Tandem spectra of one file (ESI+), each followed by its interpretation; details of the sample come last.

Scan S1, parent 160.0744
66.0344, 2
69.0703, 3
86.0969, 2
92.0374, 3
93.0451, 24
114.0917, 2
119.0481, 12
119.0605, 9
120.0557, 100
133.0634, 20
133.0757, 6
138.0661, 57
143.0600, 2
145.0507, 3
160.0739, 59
Neutral losses: HCN to 133.0634. By mass alone: 120.0557 C6H6N3+, 119.0605 C7H7N2+, 93.0451 C5H5N2+. Formula: undetermined. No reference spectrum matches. Retention 10.3 min.

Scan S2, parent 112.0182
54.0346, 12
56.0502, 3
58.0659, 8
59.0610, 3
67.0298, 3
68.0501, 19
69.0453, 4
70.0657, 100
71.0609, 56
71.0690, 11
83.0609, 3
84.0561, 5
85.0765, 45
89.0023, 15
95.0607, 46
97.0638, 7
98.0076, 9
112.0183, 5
Formula: undetermined. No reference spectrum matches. Retention 10.3 min.

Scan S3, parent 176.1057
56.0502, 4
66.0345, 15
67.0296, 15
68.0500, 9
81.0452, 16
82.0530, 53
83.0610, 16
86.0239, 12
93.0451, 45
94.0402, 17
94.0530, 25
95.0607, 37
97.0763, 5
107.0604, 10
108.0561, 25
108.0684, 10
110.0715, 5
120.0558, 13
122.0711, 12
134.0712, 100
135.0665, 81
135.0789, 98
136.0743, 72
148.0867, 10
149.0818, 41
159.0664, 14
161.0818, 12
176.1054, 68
By mass alone: 148.0867 C8H10N3+, 134.0712 C7H8N3+, 122.0711 C6H8N3+, 107.0604 C6H7N2+, 68.0500 C4H6N+, 66.0345 C4H4N+. Formula: undetermined. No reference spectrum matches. Retention 10.3 min.

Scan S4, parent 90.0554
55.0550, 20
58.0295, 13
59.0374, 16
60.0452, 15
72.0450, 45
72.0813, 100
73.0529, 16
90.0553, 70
Tentative composition C3H8NO2+. Retention 10.3 min.

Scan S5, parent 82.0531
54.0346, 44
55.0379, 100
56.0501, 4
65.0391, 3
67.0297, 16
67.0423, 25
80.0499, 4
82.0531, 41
By mass alone: 67.0297 C3H3N2+, 54.0346 C3H4N+. Formula: undetermined. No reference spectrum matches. Retention 10.3 min.

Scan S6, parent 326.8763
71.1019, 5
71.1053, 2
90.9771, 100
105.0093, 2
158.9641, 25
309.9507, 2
Reads as salt cluster ion (C2H4O4Cl2F3Na3K+). Estimated probability 0.94. Retention 10.3 min.

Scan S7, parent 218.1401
56.0502, 12 "C3H6N+"
68.0501, 10 "C4H6N+"
70.0655, 8 "C4H8N+"
81.0452, 10 "C4H5N2+"
83.0607, 5 "C4H7N2+"
93.0450, 6 "C5H5N2+"
95.0607, 23 "C5H7N2+"
97.0761, 8 "C5H9N2+"
107.0604, 10 "C6H7N2+"
108.0556, 8 "C5H6N3+"
109.0762, 20 "C6H9N2+"
110.0716, 9 "C5H8N3+"
122.0713, 9 "C6H8N3+"
124.0871, 8 "C6H10N3+"
134.0710, 9 "C7H8N3+"
136.0869, 24 "C7H10N3+"
148.0865, 8 "C8H10N3+"
150.1027, 9 "C8H12N3+"
159.0663, 6 "C8H7N4+"
160.0872, 9 "C9H10N3+"
162.1025, 9 "C9H12N3+"
175.0978, 20 "C9H11N4+"
176.0919, 6
177.1131, 22
180.0763, 27
191.1281, 6
201.1135, 7 "C11H13N4+"
218.1398, 100 "precursor"
Ion formula C11H16N5+; adduct and structure open. Estimated probability 0.95. Retention 10.3 min.

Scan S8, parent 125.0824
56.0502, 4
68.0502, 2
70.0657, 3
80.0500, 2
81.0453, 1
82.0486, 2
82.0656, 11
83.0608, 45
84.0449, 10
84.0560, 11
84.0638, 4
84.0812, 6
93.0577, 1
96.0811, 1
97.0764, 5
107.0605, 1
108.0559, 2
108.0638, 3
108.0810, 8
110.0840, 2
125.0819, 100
Tentative formulas, best first: C5H9N4+ 0.71. Top candidate: [M+H]+ of C5H8N4. Under C5H9N4+: fragments: 84.0560 C3H6N3+, 83.0608 C4H7N2+, 70.0657 C4H8N+, 68.0502 C4H6N+, 56.0502 C3H6N+. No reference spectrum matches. Retention 10.4 min.

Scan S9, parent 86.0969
55.0185, 6
55.0549, 1
56.0502, 1
57.0580, 4
58.0658, 56 "C3H8N+"
59.0692, 4
68.0500, 8
69.0341, 5
69.0454, 3
69.0535, 11
69.0579, 14
69.0705, 22 "C5H9+"
70.0657, 5 "C4H8N+"
71.0609, 10
71.0734, 6
86.0968, 100 "precursor"
C5H12N+; most likely C5H11N as [M+H]+. No structure assigned. Estimated probability 0.78. Retention 10.4 min.

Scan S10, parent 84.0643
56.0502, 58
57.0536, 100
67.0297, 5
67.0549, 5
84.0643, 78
Neutral losses: HCN to 57.0536. Formula: undetermined. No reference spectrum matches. Retention 10.4 min.

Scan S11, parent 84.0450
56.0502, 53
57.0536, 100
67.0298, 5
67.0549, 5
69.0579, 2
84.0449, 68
Tentative composition C4H6NO+. The call may need more than this one scan. Retention 10.4 min.

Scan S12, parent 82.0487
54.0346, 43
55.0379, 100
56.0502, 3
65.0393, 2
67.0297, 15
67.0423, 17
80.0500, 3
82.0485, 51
Neutral losses: HCN to 55.0379. Formula: undetermined. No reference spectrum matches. Retention 10.4 min.

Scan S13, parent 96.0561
54.0346, 88 "C3H4N+"
55.0298, 41 "C2H3N2+"
55.0381, 14
55.0424, 25
56.0503, 7 "C3H6N+"
68.0501, 27
69.0453, 22 "C3H5N2+"
69.0534, 8
79.0548, 9
80.0500, 7
81.0452, 100
81.0578, 21
96.0560, 92 "precursor"
Tentative composition C4H6N3+. Estimated probability 0.70. Retention 10.4 min.
Chance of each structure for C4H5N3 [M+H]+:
2-aminopyrimidine, Nc1ncccn1, p=0.14
other, p=0.86

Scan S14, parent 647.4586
57.0706, 49 "C4H9+"
91.0546, 8 "C7H7+"
95.0494, 9
105.0702, 6 "C8H9+"
119.0855, 3 "C9H11+"
132.0933, 3
133.1014, 5 "C10H13+"
141.0098, 1
147.1167, 49 "C11H15+"
159.0204, 3 "C6H8O3P+"
161.1327, 4 "C12H17+"
189.1639, 4 "C14H21+"
235.0516, 32 "C12H12O3P+"
235.0740, 2
291.1140, 29 "C16H20O3P+"
329.1659, 1
347.1765, 21 "C20H28O3P+"
367.1432, 1
385.2292, 3
441.2910, 9
647.4578, 100 "precursor"
[M+H]+ of C42H63O3P; best candidate, uncertain: Irgafos 168, CC(C)(C)c1ccc(OP(Oc2ccc(C(C)(C)C)cc2C(C)(C)C)Oc2ccc(C(C)(C)C)cc2C(C)(C)C)c(C(C)(C)C)c1. Likely class: Benzene and substituted derivatives. Estimated probability 0.51. Retention 10.4 min.
Chance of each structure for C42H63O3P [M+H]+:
Irgafos 168, CC(C)(C)c1ccc(OP(Oc2ccc(C(C)(C)C)cc2C(C)(C)C)Oc2ccc(C(C)(C)C)cc2C(C)(C)C)c(C(C)(C)C)c1, p=0.51
tris(3,5-ditert-butylphenyl) phosphite, CC(C)(C)c1cc(OP(Oc2cc(C(C)(C)C)cc(C(C)(C)C)c2)Oc2cc(C(C)(C)C)cc(C(C)(C)C)c2)cc(C(C)(C)C)c1, p=0.07
other, p=0.42

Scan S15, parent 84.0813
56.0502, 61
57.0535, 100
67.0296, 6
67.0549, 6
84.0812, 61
C5H10N+; most likely C5H9N as [M+H]+. No structure assigned. Retention 10.4 min.

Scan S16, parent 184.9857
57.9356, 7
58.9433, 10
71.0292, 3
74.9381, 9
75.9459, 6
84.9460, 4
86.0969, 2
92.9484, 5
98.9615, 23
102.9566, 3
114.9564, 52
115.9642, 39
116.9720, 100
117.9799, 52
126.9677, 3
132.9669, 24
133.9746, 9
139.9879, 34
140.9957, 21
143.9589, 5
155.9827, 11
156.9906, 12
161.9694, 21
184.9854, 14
Reads as inorganic or metal-containing ion. Estimated probability 0.80. Retention 10.5 min.

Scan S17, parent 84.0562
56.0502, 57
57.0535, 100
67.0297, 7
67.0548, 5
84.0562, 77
By mass alone: 67.0297 C3H3N2+, 56.0502 C3H6N+. Formula: undetermined. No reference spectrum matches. Retention 10.5 min.

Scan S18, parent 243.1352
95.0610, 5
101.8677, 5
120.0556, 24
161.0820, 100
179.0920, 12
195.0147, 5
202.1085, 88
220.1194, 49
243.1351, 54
By mass alone: 120.0556 C6H6N3+, 95.0610 C5H7N2+. Formula: undetermined. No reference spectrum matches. Retention 10.5 min.

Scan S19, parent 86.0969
55.0186, 8
55.0549, 3 "C4H7+"
56.0503, 4 "C3H6N+"
57.0580, 6
58.0658, 60 "C3H8N+"
59.0693, 5
68.0502, 9
69.0341, 4
69.0454, 3
69.0535, 11
69.0579, 14
69.0705, 24 "C5H9+"
70.0657, 6 "C4H8N+"
71.0610, 10
71.0736, 7
86.0969, 100 "precursor"
C5H12N+; most likely C5H11N as [M+H]+. No structure assigned. Likely class: Organonitrogen compounds. Estimated probability 0.78. Retention 10.6 min.
Chance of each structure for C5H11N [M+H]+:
pentan-3-imine, CCC(=N)CC, p=0.06
pentan-2-imine, CCCC(C)=N, p=0.04
other, p=0.90

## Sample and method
Mass spectrometer: Q Exactive Plus
This injection: setting: city: McLoud; method: C18 reverse phase, positive mode, Q Exactive Plus; state: OK; extract: methanol/dichloromethane/ethyl acetate/acetonitrile 1:1:1:1; material: backyard soil
Project: Universtiy of Oklahoma USA soils 2019
Repository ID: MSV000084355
